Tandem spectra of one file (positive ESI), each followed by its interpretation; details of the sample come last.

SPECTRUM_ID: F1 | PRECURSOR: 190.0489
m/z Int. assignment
89.0391 543 C7H5+ (loss of C3H3NO3)
109.0650 533
116.0487 2168 C8H6N+ (loss of C2H2O3)
144.0438 2137 C9H6NO+ (loss of CH2O2)
162.0543 10000 C9H8NO2+ (loss of CO)
163.0552 544
//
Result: Likely Kynurenic acid, O=C(O)c1cc(=O)c2ccccc2[nH]1 (C10H7NO3, [M+H]+). Class: Quinolines and derivatives. (p = 0.79). RT = 1.3 min.
Chance of each structure for C10H7NO3 [M+H]+: Kynurenic acid, O=C(O)c1cc(=O)c2ccccc2[nH]1 (0.79); 8-hydroxy-2-quinolinecarboxylic acid, O=C(O)c1ccc2cccc(O)c2n1 (0.05); not listed (0.16)

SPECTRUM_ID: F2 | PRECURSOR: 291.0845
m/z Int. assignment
119.0490 685 C8H7O+ (loss of C7H8O5)
123.0434 6108 C7H7O2+ (loss of C8H8O4)
139.0384 10000 C7H7O3+ (loss of C8H8O3)
140.0396 546
147.0427 2240
151.0381 458 C8H7O3+ (loss of C7H8O3)
161.0582 1669
165.0547 956 C9H9O3+ (loss of C6H6O3)
179.0689 814
207.0640 1085 C11H11O4+ (loss of C4H4O2)
//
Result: Likely epicatechin, Oc1cc(O)c2c(c1)OC(c1ccc(O)c(O)c1)C(O)C2 (C15H14O6, [M+H]+). (p = 0.83). RT = 1.4 min.
Chance of each structure for C15H14O6 [M+H]+: epicatechin, Oc1cc(O)c2c(c1)OC(c1ccc(O)c(O)c1)C(O)C2 (0.83); not listed (0.17)

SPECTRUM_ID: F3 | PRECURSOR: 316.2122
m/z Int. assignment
86.0969 728 C5H12N+
105.0333 3516 C7H5O+
149.0586 10000 C9H9O2+ (loss of C7H21NO3)
150.0617 1100
159.0643 1014 C7H11O4+ (loss of C9H19NO)
176.0886 414
216.1215 1646 C10H18NO4+ (loss of C6H12O)
316.2079 403
//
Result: [M+H]+ of C16H29NO5; a weak lead is COC(=O)CCC(=O)OCCN1C(C)(C)CC(O)CC1(C)C or something close to it. (p = 0.52). RT = 1.6 min.
Chance of each structure for C16H29NO5 [M+H]+: COC(=O)CCC(=O)OCCN1C(C)(C)CC(O)CC1(C)C (0.41); C=C(CC(=O)OC)OOCCN1C(C)(C)CC(O)CC1(C)C (0.07); COC(=O)CCC(=O)OCCN1C(C)(C)CCC(O)C1(C)C (0.05); not listed (0.47)

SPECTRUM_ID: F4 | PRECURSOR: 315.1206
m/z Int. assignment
86.0969 502
105.0331 3997 C7H5O+ benzoyl
149.0586 10000 C9H9O2+ (loss of C9H10O3)
150.0625 1067
159.0644 535 C7H11O4+ (loss of C11H8O)
216.1213 1074
//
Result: Likely Diethylene glycol dibenzoate, O=C(OCCOCCOC(=O)c1ccccc1)c1ccccc1 (C18H18O5, [M+H]+). A better scan would help confirm this. (p = 0.78). RT = 1.6 min.
Chance of each structure for C18H18O5 [M+H]+: Diethylene glycol dibenzoate, O=C(OCCOCCOC(=O)c1ccccc1)c1ccccc1 (0.78); not listed (0.22)

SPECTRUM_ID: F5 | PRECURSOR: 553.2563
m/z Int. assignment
116.0709 1584 C5H10NO2+
229.1539 2969 C11H21N2O3+
230.1365 3401
307.1631 10000
337.1736 1917
355.1841 3213
373.1947 3633
392.1889 3069 C17H30NO9+ (loss of C6H11NO4)
517.2372 2852 C23H37N2O11+ (loss of 2 H2O)
535.2496 1897 C23H39N2O12+ (loss of H2O)
//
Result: Tentative composition C23H41N2O13+. (p = 0.52). RT = 1.7 min

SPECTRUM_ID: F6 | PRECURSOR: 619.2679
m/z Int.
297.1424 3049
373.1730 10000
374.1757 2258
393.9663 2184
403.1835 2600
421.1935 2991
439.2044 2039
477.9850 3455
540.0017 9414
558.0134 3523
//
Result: Tentative composition C27H43N2O14+. RT = 1.7 min

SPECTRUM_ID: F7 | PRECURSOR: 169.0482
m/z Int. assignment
68.9981 1382 C3HO2+ (loss of C5H8O2)
81.0347 481 C5H5O+ (loss of C3H4O3)
84.9592 474
109.0284 468 C6H5O2+ (loss of C2H4O2)
111.0068 10000 C5H3O3+ (loss of C3H6O)
111.0439 647 C6H7O2+ (loss of C2H2O2)
112.0119 609
126.0303 3767
141.0536 3499 C7H9O3+ (loss of CO)
//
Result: Tentatively 2,6-Dimethoxyquinone, COC1=CC(=O)C=C(OC)C1=O (C8H8O4, [M+H]+). (p = 0.60). RT = 1.8 min.
Chance of each structure for C8H8O4 [M+H]+: 2,6-Dimethoxyquinone, COC1=CC(=O)C=C(OC)C1=O (0.60); 2,5-Dimethoxy-1,4-benzoquinone, COC1=CC(=O)C(OC)=CC1=O (0.14); 4,5-dimethoxycyclohexa-3,5-diene-1,2-dione, COC1=CC(=O)C(=O)C=C1OC (0.05); 3,5-dimethoxycyclohexa-3,5-diene-1,2-dione, COC1=CC(=O)C(=O)C(OC)=C1 (0.04); not listed (0.17)

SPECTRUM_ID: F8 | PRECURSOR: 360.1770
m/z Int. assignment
105.0335 6846 C7H5O+
163.0744 10000 C10H11O2+ (loss of C10H15NO3)
164.0781 1284
167.0676 1094
181.0474 1923
199.0248 1348
217.0360 5508
235.0458 3591
236.0503 597
275.0103 421
//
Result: Tentative composition C20H26NO5+. (p = 0.76). RT = 1.9 min

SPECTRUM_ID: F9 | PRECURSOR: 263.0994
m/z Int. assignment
91.0541 10000 C7H7+ (loss of C6H8N2O4)
119.0843 1099 C9H11+ (loss of C4H4N2O4)
120.0795 3174
130.0636 4355
147.0887 1921
157.0743 1678
158.0582 1554
175.0846 8423
203.0801 4119 C11H11N2O2+ (loss of C2H4O2)
245.0896 1052
//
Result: [M+H]+ of C13H14N2O4; a weak lead is O=C(O)CC1NC(=O)C(Cc2ccccc2)NC1=O or something close to it. (p = 0.69). RT = 2.0 min.
Chance of each structure for C13H14N2O4 [M+H]+: O=C(O)CC1NC(=O)C(Cc2ccccc2)NC1=O (0.69); 6-amino-3-benzyl-1,4-oxazocane-2,5,8-trione, NC1CC(=O)OC(=O)C(Cc2ccccc2)NC1=O (0.04); not listed (0.27)

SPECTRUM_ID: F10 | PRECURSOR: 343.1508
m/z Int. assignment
105.0329 9023 C7H5O+
163.0748 10000 C10H11O2+ (loss of C10H12O3)
164.0783 1035
165.0525 705
181.0475 721
199.0279 776
217.0355 793
232.0620 848
301.0472 804
319.0555 721
//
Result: Ion C20H23O5+, likely [M+H]+ of C20H22O5; structure open. A better scan would help confirm this. (p = 0.70). RT = 2.0 min.
Chance of each structure for C20H22O5 [M+H]+: Di(propylene glycol) dibenzoate, CC(COCC(C)OC(=O)c1ccccc1)OC(=O)c1ccccc1 (0.19); 2-(2-benzoyloxypropoxy)propyl benzoate, CC(COC(=O)c1ccccc1)OCC(C)OC(=O)c1ccccc1 (0.11); 3-(3-benzoyloxypropoxy)propyl benzoate, O=C(OCCCOCCCOC(=O)c1ccccc1)c1ccccc1 (0.06); not listed (0.64)

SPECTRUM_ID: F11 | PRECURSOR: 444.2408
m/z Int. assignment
86.0966 1908 C5H12N+
114.0917 2871 C6H12NO+
133.0600 1888
143.1168 3630
171.1112 5444
181.0954 1321
185.1252 894
199.1055 10000 C4H15N4O5+
200.1100 959
246.1418 880
//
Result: Ion C19H34N5O7+, likely [M+H]+ of C19H33N5O7; structure open. (p = 0.81). RT = 2.2 min

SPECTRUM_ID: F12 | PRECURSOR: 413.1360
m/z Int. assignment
136.0604 10000 C4H10NO4+
137.0613 734
149.0559 859
162.0399 5376
163.0376 681
185.0791 835
204.0403 634 C9H6N3O3+
281.0976 2167
282.0940 663 C8H16N3O8+ (loss of C7H5N3)
411.1301 657
//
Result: Likely N6-Threonylcarbamoyladenosine, CC(O)C(NC(=O)Nc1ncnc2c1ncn2C1OC(CO)C(O)C1O)C(=O)O (C15H20N6O8, [M+H]+). (p = 0.73). RT = 2.3 min.
Chance of each structure for C15H20N6O8 [M+H]+: N6-Threonylcarbamoyladenosine, CC(O)C(NC(=O)Nc1ncnc2c1ncn2C1OC(CO)C(O)C1O)C(=O)O (0.73); not listed (0.27)

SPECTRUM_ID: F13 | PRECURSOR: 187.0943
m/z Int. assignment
79.0544 2600 C6H7+ (loss of C3H8O4)
81.0708 3091 C6H9+ (loss of C3H6O4)
95.0857 7124 C7H11+ (loss of C2H4O4)
105.0693 3398 C8H9+ (loss of CH6O4)
110.0355 2225
111.0426 1907
123.0791 10000 C8H11O+ (loss of CH2O2 + H2O)
125.0571 4585
139.0375 1730
154.0601 2147
//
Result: Ion C9H15O4+, likely [M+H]+ of C9H14O4; structure open. (p = 0.80). RT = 2.3 min

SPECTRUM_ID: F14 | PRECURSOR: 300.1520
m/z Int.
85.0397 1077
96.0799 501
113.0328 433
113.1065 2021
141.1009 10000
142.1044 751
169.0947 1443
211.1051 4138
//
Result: Ion C13H22N3O5+, likely [M+H]+ of C13H21N3O5; structure open. RT = 2.4 min

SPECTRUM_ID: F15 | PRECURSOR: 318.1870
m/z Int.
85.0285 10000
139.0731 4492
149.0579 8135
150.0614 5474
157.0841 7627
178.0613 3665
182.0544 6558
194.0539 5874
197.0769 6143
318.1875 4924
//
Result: Composition C15H28NO6+; not identified further. Some main peaks are unassigned, so the spectrum may be mixed. RT = 2.6 min

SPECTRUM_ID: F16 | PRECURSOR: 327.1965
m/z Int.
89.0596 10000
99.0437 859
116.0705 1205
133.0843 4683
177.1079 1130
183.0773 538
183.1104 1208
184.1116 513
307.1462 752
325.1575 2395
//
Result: Tentative composition C18H31O3S+. A better scan would help confirm this. Some main peaks are unassigned, so the spectrum may be mixed. RT = 2.6 min

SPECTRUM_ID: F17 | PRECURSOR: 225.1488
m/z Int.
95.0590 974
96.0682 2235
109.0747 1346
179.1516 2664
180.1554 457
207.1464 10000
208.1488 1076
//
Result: Tentative composition C13H21O3+. This ion alone may not settle the call. Some main peaks are unassigned, so the spectrum may be mixed. RT = 2.8 min

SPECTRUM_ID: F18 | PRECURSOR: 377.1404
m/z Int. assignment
105.0331 719 C7H5O+
123.0445 648 C7H7O2+
149.0590 2285
172.0847 1598
181.0462 1103 C4H9N2O6+ (loss of C13H12N2)
181.0862 750 C10H13O3+ (loss of C7H8N4O3)
216.0732 924
243.0836 10000
244.0863 1309
377.1404 3215
//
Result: Tentatively Riboflavin, Cc1cc2nc3c(=O)[nH]c(=O)nc-3n(CC(O)C(O)C(O)CO)c2cc1C (C17H20N4O6, [M+H]+). (p = 0.58). RT = 2.8 min.
Chance of each structure for C17H20N4O6 [M+H]+: Riboflavin, Cc1cc2nc3c(=O)[nH]c(=O)nc-3n(CC(O)C(O)C(O)CO)c2cc1C (0.58); Cc1ccc2c(nc3c(=O)[nH]c(=O)nc-3n2CC(O)C(O)C(O)CO)c1C (0.06); not listed (0.36)

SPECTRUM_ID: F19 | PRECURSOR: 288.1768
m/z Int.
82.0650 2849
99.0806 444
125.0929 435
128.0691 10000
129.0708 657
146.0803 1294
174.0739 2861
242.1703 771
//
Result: Ion C14H26NO5+, likely [M+H]+ of C14H25NO5; structure open. RT = 2.9 min

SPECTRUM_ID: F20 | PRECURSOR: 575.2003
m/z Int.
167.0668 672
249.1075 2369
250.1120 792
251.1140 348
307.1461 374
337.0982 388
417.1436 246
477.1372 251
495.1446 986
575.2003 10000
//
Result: Tentative composition C26H39O10S2+. This ion alone may not settle the call. RT = 3.3 min

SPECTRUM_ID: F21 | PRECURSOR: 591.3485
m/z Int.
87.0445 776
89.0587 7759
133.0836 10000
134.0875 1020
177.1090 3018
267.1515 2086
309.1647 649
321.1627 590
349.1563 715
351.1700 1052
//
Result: Tentative composition C32H51N2O6S+. The call may need more than this one scan. RT = 3.4 min

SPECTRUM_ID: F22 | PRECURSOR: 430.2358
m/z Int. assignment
99.0423 544 C3H8NaO2+
102.0898 643
115.0373 1345 C3H8NaO3+
123.1146 1813
159.0621 3784
216.1194 10000 C8H19NNaO4+
217.1239 1147
242.1351 483 C10H21NNaO4+ (loss of C11H12N2O)
319.1004 508
430.2346 1409 C21H33N3NaO5+ (precursor)
//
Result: Tentative composition C21H33N3NaO5+. This ion alone may not settle the call. (p = 0.73). RT = 3.4 min

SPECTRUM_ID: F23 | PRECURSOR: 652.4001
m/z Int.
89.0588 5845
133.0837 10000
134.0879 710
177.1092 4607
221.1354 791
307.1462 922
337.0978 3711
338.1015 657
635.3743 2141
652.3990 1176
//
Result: Tentative composition C35H58NO10+. The call may need more than this one scan. Some main peaks are unassigned, so the spectrum may be mixed. RT = 3.5 min

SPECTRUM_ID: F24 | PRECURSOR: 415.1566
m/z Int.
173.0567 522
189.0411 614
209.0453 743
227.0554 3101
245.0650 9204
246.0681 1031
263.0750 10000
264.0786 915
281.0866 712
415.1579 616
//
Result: Likely metal adduct ion. (p = 0.81). RT = 3.6 min

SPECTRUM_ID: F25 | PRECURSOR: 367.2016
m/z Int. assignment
84.0802 505 C5H10N+
123.0781 993 C3H11N2O3+
224.0328 655
249.1399 589 C17H17N2+ (loss of C5H10O3)
251.1203 2998 C16H15N2O+ (loss of C6H12O2)
293.1310 541 C18H17N2O2+ (loss of C4H10O)
349.1915 2717 C22H25N2O2+ (loss of H2O)
365.1371 887
365.1877 3455
367.2010 10000 C22H27N2O3+ (precursor)
//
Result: Tentative composition C22H27N2O3+. (p = 0.54). RT = 3.8 min

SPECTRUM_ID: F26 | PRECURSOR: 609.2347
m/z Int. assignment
143.0813 980
227.1368 2329
309.1371 668 C16H21O6+
369.1560 964
429.1769 1191
489.1965 2815 C29H29O7+ (loss of C2H9NaO4)
490.2011 809
549.2161 5894
550.2169 2113
609.2343 10000 C31H38NaO11+ (precursor)
//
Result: Tentative composition C31H38NaO11+. A better scan would help confirm this. (p = 0.72). RT = 5.3 min

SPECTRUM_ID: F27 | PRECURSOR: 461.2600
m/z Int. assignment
97.0988 2786
125.0921 7129
171.0964 2415
189.1056 4209
217.1354 2231 C13H17N2O+
227.1205 10000 C14H15N2O+
245.1299 4419
273.1599 2151
443.2513 2396 C23H36N2NaO5+ (loss of H2O)
459.3133 3679
//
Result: Tentative composition C23H38N2NaO6+. A better scan would help confirm this. (p = 0.68). RT = 5.8 min

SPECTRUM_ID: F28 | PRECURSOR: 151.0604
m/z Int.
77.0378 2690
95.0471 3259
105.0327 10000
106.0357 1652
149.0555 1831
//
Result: Tentative composition C6H7N4O+. A better scan would help confirm this. (p = 0.73). RT = 6.0 min

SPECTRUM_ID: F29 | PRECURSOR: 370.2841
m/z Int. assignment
85.0269 10000
86.0300 435
121.0977 538
135.1127 702
144.0978 1674
149.0553 1753
191.1740 853
209.1823 425
311.2122 1490 C18H28N2NaO+ (loss of C3H9N)
370.2837 6001 C21H37N3NaO+ (precursor)
//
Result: Tentative composition C21H37N3NaO+. This ion alone may not settle the call. (p = 0.57). RT = 6.0 min

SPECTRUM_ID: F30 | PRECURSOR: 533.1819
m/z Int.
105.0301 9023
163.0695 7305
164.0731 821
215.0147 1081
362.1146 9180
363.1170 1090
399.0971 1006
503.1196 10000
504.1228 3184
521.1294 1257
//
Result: Tentative composition C30H29O9+. This ion alone may not settle the call. Some main peaks are unassigned, so the spectrum may be mixed. RT = 6.6 min

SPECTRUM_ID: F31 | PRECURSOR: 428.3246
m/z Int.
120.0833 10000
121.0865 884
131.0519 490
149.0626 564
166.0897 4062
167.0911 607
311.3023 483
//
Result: Tentative composition C28H43O3+. What was isolated is the M+1 isotope of that ion. RT = 8.1 min

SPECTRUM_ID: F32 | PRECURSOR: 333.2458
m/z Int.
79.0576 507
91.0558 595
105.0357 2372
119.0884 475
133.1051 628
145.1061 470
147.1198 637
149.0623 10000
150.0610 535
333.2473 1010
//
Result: Tentative composition C21H33O3+. A better scan would help confirm this. Some main peaks are unassigned, so the spectrum may be mixed. RT = 8.1 min

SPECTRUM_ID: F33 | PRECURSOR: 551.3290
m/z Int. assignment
340.3253 271
449.2567 729
450.2665 254
451.2731 401
477.2540 1014 C29H34FN2O3+ (loss of C4H10O)
478.2557 309
495.2636 529 C29H36FN2O4+ (loss of C4H8)
549.3120 344
549.3851 291
551.3269 10000 C33H44FN2O4+ (precursor)
//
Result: Tentative composition C33H44FN2O4+. A better scan would help confirm this. (p = 0.73). RT = 8.4 min.
Chance of each structure for C33H43FN2O4 [M+H]+: Cc1nc2c(cc(C3CCC(C)(C)CC3)n2C)c(-c2cc(F)c3c(c2C)CCCO3)c1C(OC(C)(C)C)C(=O)O (0.27); not listed (0.73)

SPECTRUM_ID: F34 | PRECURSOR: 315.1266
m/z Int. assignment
105.0351 3252 C7H5O+
149.0622 10000 C9H9O2+ (loss of C9H10O3)
150.0649 1004
//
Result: [M+H]+ of C18H18O5; probably Diethylene glycol dibenzoate, O=C(OCCOCCOC(=O)c1ccccc1)c1ccccc1 or a near isomer. (p = 0.89). RT = 8.5 min.
Chance of each structure for C18H18O5 [M+H]+: Diethylene glycol dibenzoate, O=C(OCCOCCOC(=O)c1ccccc1)c1ccccc1 (0.45); not listed (0.55)

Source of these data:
Organism: Homo sapiens
Acquired on: maXis
Preparation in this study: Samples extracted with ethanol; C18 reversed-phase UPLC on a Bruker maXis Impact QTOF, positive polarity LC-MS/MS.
Material: feces
Method: C18 RP-UPLC maXis Impact positive mode
Clinical group: healthy late preterm infant
Repository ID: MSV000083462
